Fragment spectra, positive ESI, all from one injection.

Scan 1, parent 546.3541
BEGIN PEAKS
86.098 [0.051]
104.107 [0.256] "C5H14NO+"
105.111 [0.035]
125.000 [0.050] "C2H6O4P+"
146.981 [0.155]
184.072 [1.000]
185.076 [0.059]
339.290 [0.146] "C21H39O3+"
363.287 [0.039]
459.246 [0.043]
485.263 [0.110]
528.348 [0.046]
544.336 [0.038]
546.357 [0.246] "C28H53NO7P+ precursor"
END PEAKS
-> Ion C28H53NO7P+, likely [M+H]+ of C28H52NO7P; structure open. Class: Glycerophospholipids. This scan alone may not settle the call. RT 6.5 min.

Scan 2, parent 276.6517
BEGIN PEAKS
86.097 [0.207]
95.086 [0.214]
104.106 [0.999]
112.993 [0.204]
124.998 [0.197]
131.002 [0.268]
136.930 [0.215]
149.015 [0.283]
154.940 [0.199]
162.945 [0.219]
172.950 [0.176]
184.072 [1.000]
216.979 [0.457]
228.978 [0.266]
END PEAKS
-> Likely inorganic or metal-containing ion. This scan alone may not settle the call. RT 6.4 min.

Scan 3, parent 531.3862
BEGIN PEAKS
102.092 [0.050]
184.070 [0.028]
311.294 [0.410] "C20H39O2+"
312.297 [0.059]
408.343 [0.026]
531.387 [1.000] "C27H56NaO8+ precursor"
END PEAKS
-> Ion C27H56NaO8+, likely [M+Na]+ of C27H56O8; structure open. Class: Organooxygen compounds. This ion alone may not settle the call. RT 7.6 min.

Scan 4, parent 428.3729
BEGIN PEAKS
97.102 [0.020]
309.278 [1.000] "C20H37O2+ (loss of C5H13NO2)"
310.282 [0.249]
428.374 [0.122] "C25H50NO4+ precursor"
END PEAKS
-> Tentatively CCCCCCCCC=CCCCCCCCC(=O)OCC[N+](C)(CCO)CCO or a related isomer (C25H50NO4, [M]+). RT 7.0 min.
Candidates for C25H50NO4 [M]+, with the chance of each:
  0.59 CCCCCCCCC=CCCCCCCCC(=O)OCC[N+](C)(CCO)CCO
  0.41 none of these

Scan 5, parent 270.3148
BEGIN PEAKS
71.087 [0.087]
85.102 [0.155] "C6H13+ (loss of C12H27N)"
270.315 [1.000] "C18H40N+ precursor"
END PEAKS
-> Ion formula C18H40N+; adduct and structure open. Class: Organonitrogen compounds. This scan alone may not settle the call. RT 7.3 min.

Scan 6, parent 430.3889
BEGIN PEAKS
311.294 [1.000] "C20H39O2+ (loss of C5H13NO2)"
312.297 [0.224]
313.300 [0.023]
430.389 [0.103] "C25H52NO4+ precursor"
END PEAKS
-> Tentatively bis(2-hydroxyethyl)-methyl-(2-octadecanoyloxyethyl)azanium, CCCCCCCCCCCCCCCCCC(=O)OCC[N+](C)(CCO)CCO or a related isomer (C25H52NO4, [M]+). RT 7.4 min.
Candidates, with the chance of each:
  0.62 bis(2-hydroxyethyl)-methyl-(2-octadecanoyloxyethyl)azanium, CCCCCCCCCCCCCCCCCC(=O)OCC[N+](C)(CCO)CCO as [M]+
  0.04 2-(2-prop-2-enoxyethoxy)ethyl octadecanoate, C=CCOCCOCCOC(=O)CCCCCCCCCCCCCCCCC as [M+NH4]+
  0.03 2-[2-[2-(methylamino)ethoxy]ethoxy]ethyl octadecanoate, CCCCCCCCCCCCCCCCCC(=O)OCCOCCOCCNC as [M+H]+
  0.31 none of these

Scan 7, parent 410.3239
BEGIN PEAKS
88.077 [0.024]
132.102 [0.641] "C6H14NO2+"
133.105 [0.028]
184.071 [0.017]
337.206 [0.014]
410.325 [1.000] "C22H45NNaO4+ precursor"
END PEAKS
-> Ion formula probably C22H45NNaO4+. RT 6.7 min.
Candidates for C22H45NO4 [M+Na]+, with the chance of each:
  0.46 2-[bis(2-hydroxyethyl)amino]ethyl hexadecanoate, CCCCCCCCCCCCCCCC(=O)OCCN(CCO)CCO
  0.54 none of these

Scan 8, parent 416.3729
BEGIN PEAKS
88.076 [0.057] "C4H10NO+"
114.091 [0.103] "C6H12NO+"
132.101 [0.962] "C6H14NO2+"
133.104 [0.067]
150.112 [0.081] "C6H16NO3+"
311.294 [1.000] "C20H39O2+ (loss of C4H11NO2)"
312.297 [0.236]
416.373 [0.295] "C24H50NO4+ precursor"
END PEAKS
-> Tentatively CCCCCCCCCCCCCCCCCC(=O)OCCN(CCO)CCO or a related isomer (C24H49NO4, [M+H]+). Class: Fatty Acyls. RT 7.3 min.
Candidates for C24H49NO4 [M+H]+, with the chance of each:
  0.62 CCCCCCCCCCCCCCCCCC(=O)OCCN(CCO)CCO
  0.38 none of these

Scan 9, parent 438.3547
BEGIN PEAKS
70.067 [0.012]
114.091 [0.057] "C6H12NO+"
132.102 [0.591] "C6H14NO2+"
133.103 [0.036]
155.010 [0.014]
184.075 [0.042]
309.281 [0.041]
313.272 [0.029] "C19H37O3+ (loss of C5H12NNaO)"
438.355 [1.000] "C24H49NNaO4+ precursor"
END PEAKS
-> Tentatively CCCCCCCCCCCCCCCCCC(=O)OCCN(CCO)CCO or a related isomer (C24H49NO4, [M+Na]+). RT 7.3 min.
Candidates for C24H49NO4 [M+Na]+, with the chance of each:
  0.69 CCCCCCCCCCCCCCCCCC(=O)OCCN(CCO)CCO
  0.31 none of these

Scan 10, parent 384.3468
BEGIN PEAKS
283.262 [1.000] "C18H35O2+ (loss of C5H11NO)"
284.266 [0.180]
384.347 [0.118] "C23H46NO3+ precursor"
END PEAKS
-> Ion formula probably C23H46NO3+. RT 7.1 min.

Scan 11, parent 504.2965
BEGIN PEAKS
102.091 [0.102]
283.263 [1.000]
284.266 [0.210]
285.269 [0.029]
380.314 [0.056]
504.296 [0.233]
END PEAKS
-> Fragments with one fitting formula: 102.091 C5H12NO+. Formula candidates: C23H47NNaO7S+ (76% of fragment height). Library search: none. RT 6.9 min.

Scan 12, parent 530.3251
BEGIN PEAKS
95.086 [0.079] "C7H11+"
107.087 [0.060]
119.085 [0.109] "C9H11+"
121.100 [0.053] "C9H13+"
131.084 [0.082]
133.100 [0.049]
173.018 [0.057]
184.073 [0.079]
216.062 [0.069] "C5H15NO6P+"
358.310 [0.248] "C24H40NO+ (loss of C3H9O6P)"
359.311 [0.088]
389.305 [1.000] "C25H41O3+ (loss of C2H8NO4P)"
390.308 [0.318]
391.312 [0.050]
END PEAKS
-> Ion formula C27H49NO7P+; adduct and structure open. Class: Glycerophospholipids. This scan alone may not settle the call. RT 6.7 min.

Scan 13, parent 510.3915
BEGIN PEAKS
86.098 [0.143]
104.107 [1.000] "C5H14NO+"
105.110 [0.037]
125.001 [0.179]
181.024 [0.051]
184.072 [0.794]
185.076 [0.084]
240.097 [0.042]
508.373 [0.126]
508.585 [0.090]
510.391 [0.618] "C26H57NO6P+ precursor"
END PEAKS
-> Likely the lipid LPC O-18:0 (C26H56NO6P, [M+H]+). RT 7.3 min.

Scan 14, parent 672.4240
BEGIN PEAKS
86.097 [0.062] "C5H12N+"
146.981 [0.303] "C2H5NaO4P+"
184.072 [0.648]
311.292 [0.469]
312.297 [0.121]
467.373 [0.088] "C28H51O5+"
489.355 [1.000]
490.361 [0.339]
491.363 [0.061]
504.267 [0.227] "C22H44NNaO8P+ (loss of C11H20O)"
613.350 [0.787]
614.353 [0.340]
628.250 [0.106]
672.420 [0.502] "C33H64NNaO9P+ precursor"
END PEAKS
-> Ion formula probably C33H64NNaO9P+. RT 7.4 min.

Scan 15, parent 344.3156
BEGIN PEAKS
70.067 [0.022]
88.076 [0.354] "C4H10NO+"
106.085 [0.280] "C4H12NO2+"
107.089 [0.021]
283.262 [1.000] "C18H35O2+ (loss of C2H7NO)"
284.265 [0.172]
285.266 [0.021]
344.317 [0.080] "C20H42NO3+ precursor"
END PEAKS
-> Tentatively N,N-bis(2-hydroxyethyl)hexadecanamide, CCCCCCCCCCCCCCCC(=O)N(CCO)CCO or a related isomer (C20H41NO3, [M+H]+). Class: Fatty Acyls. RT 6.7 min.
Candidates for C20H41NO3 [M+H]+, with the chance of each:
  0.23 N,N-bis(2-hydroxyethyl)hexadecanamide, CCCCCCCCCCCCCCCC(=O)N(CCO)CCO
  0.05 2-(2-hydroxyethylamino)ethyl hexadecanoate, CCCCCCCCCCCCCCCC(=O)OCCNCCO (in silico)
  0.72 none of these

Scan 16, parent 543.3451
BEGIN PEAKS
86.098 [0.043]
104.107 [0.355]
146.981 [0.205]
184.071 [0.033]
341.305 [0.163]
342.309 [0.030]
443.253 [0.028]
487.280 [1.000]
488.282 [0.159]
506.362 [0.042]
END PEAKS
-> Precursor loses C4H8 to 487.280. Fragments with one fitting formula: 104.107 C5H14NO+. Commonly read as 104.107 (choline), though other structures fit. No formula scored well. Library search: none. RT 7.1 min.

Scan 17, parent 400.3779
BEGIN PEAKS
311.294 [1.000] "C20H39O2+ (loss of C4H11NO)"
312.297 [0.234]
313.302 [0.021]
400.377 [0.081] "C24H50NO3+ precursor"
END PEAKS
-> Ion formula probably C24H50NO3+. RT 7.6 min.
Candidates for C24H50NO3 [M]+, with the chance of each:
  0.45 2-hydroxyethyl-dimethyl-(2-octadecanoyloxyethyl)azanium, CCCCCCCCCCCCCCCCCC(=O)OCC[N+](C)(C)CCO
  0.55 none of these

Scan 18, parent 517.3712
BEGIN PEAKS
102.091 [0.083]
116.107 [0.033]
146.970 [0.026]
184.075 [0.041]
222.042 [0.017]
236.058 [0.019]
283.262 [0.174] "C18H35O2+"
284.267 [0.028]
297.278 [0.822] "C19H37O2+"
298.282 [0.121]
299.281 [0.021]
394.328 [0.059]
395.333 [0.018]
517.370 [1.000] "C26H54NaO8+ precursor"
END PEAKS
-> Ion formula probably C26H54NaO8+. This ion alone may not settle the call. RT 7.2 min.

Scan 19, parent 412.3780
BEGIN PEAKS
311.294 [1.000] "C20H39O2+ (loss of C5H11NO)"
312.297 [0.229]
313.299 [0.022]
412.378 [0.124] "C25H50NO3+ precursor"
END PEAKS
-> Ion formula probably C25H50NO3+. RT 7.8 min.
Candidates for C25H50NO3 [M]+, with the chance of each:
  0.24 2-(4-methylmorpholin-4-ium-4-yl)ethyl octadecanoate, CCCCCCCCCCCCCCCCCC(=O)OCC[N+]1(C)CCOCC1
  0.76 none of these

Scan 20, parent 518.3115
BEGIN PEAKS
132.101 [0.157] "C6H14NO2+"
311.293 [0.117] "C20H39O2+"
312.298 [0.032]
398.361 [0.040]
438.355 [1.000] "C24H49NNaO4+ (loss of SO3)"
439.359 [0.288]
440.359 [0.045]
END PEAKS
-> Ion C24H49NNaO7S+, likely [M+Na]+ of C24H49NO7S; structure open. RT 7.6 min.
Candidates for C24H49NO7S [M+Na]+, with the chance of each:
  0.21 CCCCCCCCCCCCCCCCCC(=O)OCCN(CCO)CCOS(=O)(=O)O (in silico)
  0.79 none of these

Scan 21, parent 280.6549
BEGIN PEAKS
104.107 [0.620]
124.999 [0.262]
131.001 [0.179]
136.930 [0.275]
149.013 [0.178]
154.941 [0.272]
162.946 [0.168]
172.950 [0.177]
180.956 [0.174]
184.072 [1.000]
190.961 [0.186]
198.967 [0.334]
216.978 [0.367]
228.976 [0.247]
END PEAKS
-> Likely inorganic or metal-containing ion. This scan alone may not settle the call. RT 6.6 min.

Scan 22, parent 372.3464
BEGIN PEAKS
70.066 [0.059]
88.076 [0.430] "C4H10NO+"
106.086 [0.250] "C4H12NO2+"
311.294 [1.000] "C20H39O2+ (loss of C2H7NO)"
312.297 [0.184]
313.301 [0.026]
372.348 [0.175] "C22H46NO3+ precursor"
END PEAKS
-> Tentatively N,N-bis(2-hydroxyethyl)octadecanamide, CCCCCCCCCCCCCCCCCC(=O)N(CCO)CCO or a related isomer (C22H45NO3, [M+H]+). Class: Fatty Acyls. RT 7.3 min.
Candidates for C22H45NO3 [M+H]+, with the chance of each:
  0.35 N,N-bis(2-hydroxyethyl)octadecanamide, CCCCCCCCCCCCCCCCCC(=O)N(CCO)CCO
  0.04 2-(2-hydroxyethylamino)ethyl octadecanoate, CCCCCCCCCCCCCCCCCC(=O)OCCNCCO
  0.61 none of these

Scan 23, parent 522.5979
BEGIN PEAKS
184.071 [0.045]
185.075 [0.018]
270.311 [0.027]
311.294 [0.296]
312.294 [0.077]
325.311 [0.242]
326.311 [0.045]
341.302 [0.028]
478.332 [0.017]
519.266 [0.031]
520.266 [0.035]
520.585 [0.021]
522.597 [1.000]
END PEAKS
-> Ion formula probably C36H76N+. This scan alone may not settle the call. RT 7.8 min.

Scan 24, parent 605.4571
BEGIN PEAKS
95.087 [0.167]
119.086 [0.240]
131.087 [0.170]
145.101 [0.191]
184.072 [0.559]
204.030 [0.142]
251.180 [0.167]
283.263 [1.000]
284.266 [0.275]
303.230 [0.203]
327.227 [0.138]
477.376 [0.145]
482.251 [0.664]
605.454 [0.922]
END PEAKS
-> Fragments with one fitting formula: 145.101 C11H13+, 119.086 C9H11+. No formula scored well. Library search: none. RT 6.7 min.

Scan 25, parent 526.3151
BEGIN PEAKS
86.097 [0.024]
88.040 [0.060] "C3H6NO2+"
98.984 [0.064] "H4O4P+"
104.107 [0.065] "C5H14NO+"
124.999 [0.042] "C2H6O4P+"
155.010 [0.086] "C3H8O5P+"
173.020 [0.073] "C3H10O6P+"
184.072 [1.000]
185.076 [0.064]
267.267 [0.026]
341.304 [0.648] "C21H41O3+ (loss of C3H8NO6P)"
342.308 [0.163]
354.300 [0.068] "C21H40NO3+ (loss of C3H9O6P)"
524.370 [0.076]
END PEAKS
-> Tentatively the lipid LPS 18:0 (C24H48NO9P, [M+H]+). RT 7.0 min.

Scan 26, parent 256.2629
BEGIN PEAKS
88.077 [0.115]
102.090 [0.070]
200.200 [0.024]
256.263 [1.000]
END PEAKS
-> Ion C16H34NO+, likely [M+H]+ of C16H33NO; structure open. RT 7.7 min.

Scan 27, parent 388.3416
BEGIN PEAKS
70.067 [0.020]
88.076 [0.057] "C4H10NO+"
114.091 [0.090] "C6H12NO+"
132.102 [0.845] "C6H14NO2+"
133.105 [0.053]
150.111 [0.085] "C6H16NO3+"
283.263 [1.000] "C18H35O2+ (loss of C4H11NO2)"
284.266 [0.206]
388.341 [0.214] "C22H46NO4+ precursor"
END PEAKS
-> [M+H]+ of C22H45NO4; probably 2-[bis(2-hydroxyethyl)amino]ethyl hexadecanoate, CCCCCCCCCCCCCCCC(=O)OCCN(CCO)CCO or a near isomer. Class: Fatty Acyls. RT 6.7 min.
Candidates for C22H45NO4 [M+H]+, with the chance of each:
  0.71 2-[bis(2-hydroxyethyl)amino]ethyl hexadecanoate, CCCCCCCCCCCCCCCC(=O)OCCN(CCO)CCO
  0.29 none of these

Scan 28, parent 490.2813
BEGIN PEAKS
132.102 [0.236] "C6H14NO2+"
133.105 [0.034]
145.099 [0.044]
184.073 [0.036]
283.263 [0.146] "C18H35O2+"
284.266 [0.047]
370.324 [0.036]
371.334 [0.029]
410.323 [1.000] "C22H45NNaO4+ (loss of SO3)"
411.328 [0.239]
412.329 [0.037]
END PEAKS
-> Ion C22H45NNaO7S+, likely [M+Na]+ of C22H45NO7S; structure open. RT 6.9 min.
Candidates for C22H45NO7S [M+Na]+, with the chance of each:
  0.20 CCCCCCCCCCCCCCCC(=O)OCCN(CCO)CCOS(=O)(=O)O (in silico)
  0.80 none of these

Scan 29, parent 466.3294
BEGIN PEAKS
84.081 [0.041] "C5H10N+"
89.061 [0.047]
98.984 [0.062] "H4O4P+"
133.086 [0.075]
155.008 [0.057]
294.314 [1.000] "C20H40N+ (loss of C3H9O6P)"
295.318 [0.274]
312.325 [0.281] "C20H42NO+ (loss of C3H7O5P)"
313.328 [0.058]
387.218 [0.049]
392.290 [0.060] "C20H43NO4P+ (loss of C3H6O2)"
448.320 [0.054]
463.299 [0.077]
466.325 [0.166] "C23H49NO6P+ precursor"
END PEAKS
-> Likely the lipid LPE O-18:1 (C23H48NO6P, [M+H]+). This scan alone may not settle the call. RT 7.2 min.

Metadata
Sample origin: Mus musculus
MS platform: impact
Preparation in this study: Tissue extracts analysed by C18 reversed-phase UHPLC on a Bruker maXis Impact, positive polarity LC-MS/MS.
Sample: method: C18 RP-UHPLC positive maXis Impact; material: uterus
